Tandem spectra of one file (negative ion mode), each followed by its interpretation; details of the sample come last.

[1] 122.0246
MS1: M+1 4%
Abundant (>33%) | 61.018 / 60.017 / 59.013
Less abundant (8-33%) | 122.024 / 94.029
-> C6H4NO2-; most likely C6H5NO2 as [M-H]-. No structure assigned. Retention 962 s. Energy setting: 35.

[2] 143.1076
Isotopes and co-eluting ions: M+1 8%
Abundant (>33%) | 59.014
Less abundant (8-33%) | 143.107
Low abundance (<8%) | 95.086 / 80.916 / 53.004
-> Best ion formula, uncertain: C8H15O2-. Estimated probability 0.80. Retention 963 s. Energy setting: 35.
Assigned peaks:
143.107: C8H15O2- (precursor)
59.014: C2H3O2- (C6H12 lost)

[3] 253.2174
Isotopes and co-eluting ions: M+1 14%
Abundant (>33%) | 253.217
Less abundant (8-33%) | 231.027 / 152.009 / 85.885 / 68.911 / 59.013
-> Best ion formula, uncertain: C16H29O2-. Retention 963 s. Energy setting: 35.

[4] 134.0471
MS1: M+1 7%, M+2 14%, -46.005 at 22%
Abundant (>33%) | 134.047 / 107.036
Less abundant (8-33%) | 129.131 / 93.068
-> Best ion formula, uncertain: C5H4N5-. Retention 964 s. Energy setting: 35.

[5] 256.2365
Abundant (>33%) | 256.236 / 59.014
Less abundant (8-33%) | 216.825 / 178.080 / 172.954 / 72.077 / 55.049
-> C16H31O2-; most likely C16H32O2 as [M-H]-. No structure assigned. What was isolated is the M+1 isotope of that ion. Estimated probability 0.89. Retention 964 s. Energy setting: 35.

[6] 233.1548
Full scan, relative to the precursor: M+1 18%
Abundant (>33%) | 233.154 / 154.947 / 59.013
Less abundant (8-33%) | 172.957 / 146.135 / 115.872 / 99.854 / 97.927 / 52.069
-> Best ion formula, uncertain: C15H21O2-. This scan alone may not settle the call. Some main peaks are unassigned, so the spectrum may be mixed. Retention 964 s. Energy setting: 35.

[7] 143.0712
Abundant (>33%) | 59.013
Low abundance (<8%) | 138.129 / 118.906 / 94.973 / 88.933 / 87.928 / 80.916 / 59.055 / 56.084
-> C7H11O3-; most likely C7H12O3 as [M-H]-. No structure assigned. This scan alone may not settle the call. Estimated probability 0.82. The spectrum may be mixed. Retention 965 s. Energy setting: 35.
Assigned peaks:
59.013: C2H3O2- (C5H8O lost)

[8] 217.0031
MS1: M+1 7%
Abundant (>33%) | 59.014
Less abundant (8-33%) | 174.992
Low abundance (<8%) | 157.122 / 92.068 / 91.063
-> Mass differences fit C2H2O to 174.992. Candidate ion formulas, none certain: C4H11O6P2- 0.14. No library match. Retention 967 s. Energy setting: 35.

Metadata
Organism: Vibrio cholerae
Instrument: Thermo Fusion Orbitrap
Study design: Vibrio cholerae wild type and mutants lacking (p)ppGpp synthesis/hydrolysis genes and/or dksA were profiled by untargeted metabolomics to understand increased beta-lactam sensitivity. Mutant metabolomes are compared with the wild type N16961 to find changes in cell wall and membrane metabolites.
Sample metadata: material: bacterial cells; strain: N16961 background; method: hilic neg; sample source: Bacterial origin; factor: mutanat
Dataset: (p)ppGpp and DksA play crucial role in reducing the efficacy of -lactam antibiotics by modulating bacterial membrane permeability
